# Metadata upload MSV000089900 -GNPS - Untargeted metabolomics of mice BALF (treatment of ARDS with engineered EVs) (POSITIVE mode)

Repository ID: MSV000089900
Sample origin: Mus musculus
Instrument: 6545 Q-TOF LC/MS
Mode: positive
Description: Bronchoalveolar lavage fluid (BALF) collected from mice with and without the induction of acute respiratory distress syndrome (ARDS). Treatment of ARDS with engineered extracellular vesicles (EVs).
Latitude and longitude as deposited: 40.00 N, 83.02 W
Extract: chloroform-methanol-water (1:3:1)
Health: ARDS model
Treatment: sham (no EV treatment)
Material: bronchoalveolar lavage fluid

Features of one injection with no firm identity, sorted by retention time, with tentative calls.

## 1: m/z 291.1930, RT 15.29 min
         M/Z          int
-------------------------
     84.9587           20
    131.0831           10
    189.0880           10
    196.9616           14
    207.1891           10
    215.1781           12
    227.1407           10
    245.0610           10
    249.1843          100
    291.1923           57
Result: Tentative composition C16H28NaO3+. This ion alone may not settle the call.

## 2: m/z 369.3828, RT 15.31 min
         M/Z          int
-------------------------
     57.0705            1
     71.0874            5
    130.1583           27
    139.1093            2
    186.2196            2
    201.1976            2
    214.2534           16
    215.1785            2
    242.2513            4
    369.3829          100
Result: Tentative composition C23H49N2O+. This scan alone may not settle the call.

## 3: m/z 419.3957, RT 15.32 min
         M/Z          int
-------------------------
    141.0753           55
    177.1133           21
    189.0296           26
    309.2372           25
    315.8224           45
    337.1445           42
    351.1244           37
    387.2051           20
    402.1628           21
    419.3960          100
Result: Unknown.

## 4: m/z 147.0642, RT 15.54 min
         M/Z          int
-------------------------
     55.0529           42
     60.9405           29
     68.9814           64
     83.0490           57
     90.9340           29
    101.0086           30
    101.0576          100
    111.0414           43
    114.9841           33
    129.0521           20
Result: Ion formula C6H11O4+; adduct and structure open. This scan alone may not settle the call.

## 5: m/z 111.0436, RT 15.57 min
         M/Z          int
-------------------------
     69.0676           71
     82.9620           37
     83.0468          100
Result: Likely formula C6H6O2 ([M+H]+, ion C6H7O2+).

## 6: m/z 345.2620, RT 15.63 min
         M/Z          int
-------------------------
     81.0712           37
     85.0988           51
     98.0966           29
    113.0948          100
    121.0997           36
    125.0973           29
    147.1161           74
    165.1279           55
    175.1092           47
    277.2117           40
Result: Tentative composition C19H37O5+. Much of the strong signal is not assigned to this ion.

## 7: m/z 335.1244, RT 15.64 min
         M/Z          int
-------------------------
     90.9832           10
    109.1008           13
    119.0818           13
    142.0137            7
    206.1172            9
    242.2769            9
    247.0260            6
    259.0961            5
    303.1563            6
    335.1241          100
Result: Tentative composition C19H20NaO4+.

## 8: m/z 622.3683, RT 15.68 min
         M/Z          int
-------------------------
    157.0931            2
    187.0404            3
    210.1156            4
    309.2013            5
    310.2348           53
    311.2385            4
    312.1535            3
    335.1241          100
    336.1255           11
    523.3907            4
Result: Tentative composition C30H57NO10P+.
Ranked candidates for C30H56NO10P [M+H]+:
  CCCCCC=CCCCCCCCC(=O)NC(COP(=O)(O)OCC(O)COC(=O)CCCCCCCC)C(=O)O 15%
  other 85%

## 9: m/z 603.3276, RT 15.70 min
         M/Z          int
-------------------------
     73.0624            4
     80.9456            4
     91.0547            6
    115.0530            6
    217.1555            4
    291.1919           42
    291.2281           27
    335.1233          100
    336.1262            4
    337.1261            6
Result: Not annotated.

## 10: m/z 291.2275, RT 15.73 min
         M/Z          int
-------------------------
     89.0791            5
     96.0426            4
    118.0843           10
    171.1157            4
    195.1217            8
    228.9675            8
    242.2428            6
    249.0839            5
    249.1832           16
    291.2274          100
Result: Ion formula C17H32NaO2+; adduct and structure open. This ion alone may not settle the call.

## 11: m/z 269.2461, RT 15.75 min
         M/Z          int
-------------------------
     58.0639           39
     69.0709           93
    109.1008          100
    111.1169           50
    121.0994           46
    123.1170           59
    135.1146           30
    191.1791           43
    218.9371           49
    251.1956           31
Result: Ion formula C17H33O2+; adduct and structure open. Much of the strong signal is not assigned to this ion.

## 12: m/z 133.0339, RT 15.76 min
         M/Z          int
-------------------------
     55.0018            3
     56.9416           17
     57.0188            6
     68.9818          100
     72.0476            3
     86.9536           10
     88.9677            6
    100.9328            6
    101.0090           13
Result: Reads as magnesium adduct ion (MgC3H9O4+).

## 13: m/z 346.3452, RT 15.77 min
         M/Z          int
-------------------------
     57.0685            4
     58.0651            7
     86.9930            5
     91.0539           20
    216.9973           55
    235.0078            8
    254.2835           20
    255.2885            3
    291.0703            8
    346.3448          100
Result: No confident match or formula.

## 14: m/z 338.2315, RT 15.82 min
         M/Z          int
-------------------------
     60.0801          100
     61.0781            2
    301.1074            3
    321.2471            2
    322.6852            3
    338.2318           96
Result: Tentative composition C19H32NO4+.

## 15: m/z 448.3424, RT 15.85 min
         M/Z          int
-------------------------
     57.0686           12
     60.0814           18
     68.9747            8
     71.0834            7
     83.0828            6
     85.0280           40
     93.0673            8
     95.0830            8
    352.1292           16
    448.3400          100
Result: Tentative composition C27H46NO4+.

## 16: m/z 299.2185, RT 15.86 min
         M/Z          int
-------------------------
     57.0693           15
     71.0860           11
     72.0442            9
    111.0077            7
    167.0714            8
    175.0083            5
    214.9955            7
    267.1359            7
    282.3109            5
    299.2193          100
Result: Unassigned.

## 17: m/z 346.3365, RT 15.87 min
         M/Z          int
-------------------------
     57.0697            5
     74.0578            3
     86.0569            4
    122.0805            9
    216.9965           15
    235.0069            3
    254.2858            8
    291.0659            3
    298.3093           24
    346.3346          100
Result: No confident match or formula.

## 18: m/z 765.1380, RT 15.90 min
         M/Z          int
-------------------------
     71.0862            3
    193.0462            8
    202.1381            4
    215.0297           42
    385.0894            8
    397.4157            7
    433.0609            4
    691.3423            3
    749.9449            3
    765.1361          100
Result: Tentative composition C38H30NaO16+.
Ranked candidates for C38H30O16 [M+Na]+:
  O=C(O)c1ccc(C(=O)OCCOC(=O)c2ccc(C(=O)OCCOC(=O)c3ccc(C(=O)OCCOC(=O)c4ccc(C(=O)O)cc4)cc3)cc2)cc1 31%
  other 69%

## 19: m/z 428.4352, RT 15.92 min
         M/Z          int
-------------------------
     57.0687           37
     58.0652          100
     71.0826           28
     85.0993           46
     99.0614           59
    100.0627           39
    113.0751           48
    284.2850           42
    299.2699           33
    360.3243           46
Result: Unassigned.

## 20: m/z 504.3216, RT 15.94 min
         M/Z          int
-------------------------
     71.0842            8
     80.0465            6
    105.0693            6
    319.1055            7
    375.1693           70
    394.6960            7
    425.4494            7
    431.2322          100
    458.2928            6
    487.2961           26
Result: Likely formula C29H43O4P ([M+NH4]+, ion C29H47NO4P+).
Ranked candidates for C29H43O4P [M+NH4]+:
  CC(C)(C)c1cc2c(c(C(C)(C)C)c1)OP(=O)(O)Oc1c(cc(C(C)(C)C)cc1C(C)(C)C)C2 42%
  COP1(=O)Oc2c(cc(C(C)(C)C)cc2C(C)(C)C)-c2cc(C(C)(C)C)cc(C(C)(C)C)c2O1 20%
  other 38%

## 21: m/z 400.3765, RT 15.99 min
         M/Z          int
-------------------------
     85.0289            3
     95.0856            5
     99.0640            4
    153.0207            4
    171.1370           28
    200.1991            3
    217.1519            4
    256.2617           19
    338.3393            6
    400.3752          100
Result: Tentative composition C24H50NO3+.

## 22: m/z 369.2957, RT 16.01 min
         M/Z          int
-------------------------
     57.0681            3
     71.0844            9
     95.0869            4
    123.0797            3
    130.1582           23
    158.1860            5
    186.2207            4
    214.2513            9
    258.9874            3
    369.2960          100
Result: No annotation.

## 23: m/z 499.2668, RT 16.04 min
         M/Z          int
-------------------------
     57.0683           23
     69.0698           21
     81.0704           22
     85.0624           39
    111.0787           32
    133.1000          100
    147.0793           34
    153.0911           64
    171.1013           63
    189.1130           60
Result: Tentative composition C29H39O7+.

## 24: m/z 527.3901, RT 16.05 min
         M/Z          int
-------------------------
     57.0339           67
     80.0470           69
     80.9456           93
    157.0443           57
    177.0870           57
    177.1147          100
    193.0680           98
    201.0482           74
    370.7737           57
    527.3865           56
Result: Unknown.

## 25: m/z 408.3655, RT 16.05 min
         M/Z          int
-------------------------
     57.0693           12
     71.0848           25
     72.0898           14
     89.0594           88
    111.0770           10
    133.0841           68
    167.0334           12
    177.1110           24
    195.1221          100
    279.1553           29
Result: Tentative composition C22H50NO5+.
Ranked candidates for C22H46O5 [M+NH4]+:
  2-[2-[2-(2-tetradecoxyethoxy)ethoxy]ethoxy]ethanol, CCCCCCCCCCCCCCOCCOCCOCCOCCO 38%
  other 62%

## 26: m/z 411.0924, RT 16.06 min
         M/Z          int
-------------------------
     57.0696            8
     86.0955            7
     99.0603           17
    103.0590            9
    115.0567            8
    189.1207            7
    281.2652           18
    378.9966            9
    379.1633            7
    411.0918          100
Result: Unknown.

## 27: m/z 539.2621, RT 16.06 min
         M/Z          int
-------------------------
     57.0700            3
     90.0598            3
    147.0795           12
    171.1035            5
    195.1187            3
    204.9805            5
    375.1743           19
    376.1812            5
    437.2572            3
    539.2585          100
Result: Unassigned.

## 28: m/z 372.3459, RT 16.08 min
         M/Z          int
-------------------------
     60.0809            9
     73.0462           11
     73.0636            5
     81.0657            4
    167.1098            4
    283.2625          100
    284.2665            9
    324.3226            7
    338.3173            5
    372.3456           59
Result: Tentative composition C22H46NO3+.

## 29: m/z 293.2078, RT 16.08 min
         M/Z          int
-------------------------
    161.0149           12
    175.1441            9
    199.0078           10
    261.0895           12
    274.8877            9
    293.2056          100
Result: Ion formula C16H30NaO3+; adduct and structure open. This ion alone may not settle the call.

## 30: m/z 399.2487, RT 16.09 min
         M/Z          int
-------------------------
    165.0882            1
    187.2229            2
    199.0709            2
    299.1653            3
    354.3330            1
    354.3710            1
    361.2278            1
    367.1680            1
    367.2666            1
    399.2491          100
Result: Tentative composition C18H40O7P+.

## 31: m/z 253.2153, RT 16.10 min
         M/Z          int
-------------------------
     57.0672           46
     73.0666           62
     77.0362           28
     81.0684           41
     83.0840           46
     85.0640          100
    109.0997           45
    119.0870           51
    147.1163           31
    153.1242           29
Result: Ion formula C16H29O2+; adduct and structure open. Much of the strong signal is not assigned to this ion.

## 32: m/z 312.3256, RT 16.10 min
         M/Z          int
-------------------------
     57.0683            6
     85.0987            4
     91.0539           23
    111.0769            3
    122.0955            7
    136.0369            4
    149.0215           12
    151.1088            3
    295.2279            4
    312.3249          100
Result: Tentative composition C20H42NO+.

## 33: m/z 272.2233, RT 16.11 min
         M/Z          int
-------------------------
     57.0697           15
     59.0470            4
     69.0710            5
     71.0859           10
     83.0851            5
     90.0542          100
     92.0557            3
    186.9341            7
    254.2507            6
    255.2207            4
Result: Not annotated.

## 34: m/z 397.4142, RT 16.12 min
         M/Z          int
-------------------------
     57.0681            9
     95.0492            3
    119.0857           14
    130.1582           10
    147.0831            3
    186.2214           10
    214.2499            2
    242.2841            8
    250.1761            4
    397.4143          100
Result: Tentative composition C25H53N2O+.
Ranked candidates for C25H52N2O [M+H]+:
  1,3-didodecylurea, CCCCCCCCCCCCNC(=O)NCCCCCCCCCCCC 16%
  1,1,3-tris(2-ethylhexyl)urea, CCCCC(CC)CNC(=O)N(CC(CC)CCCC)CC(CC)CCCC 4%
  other 80%
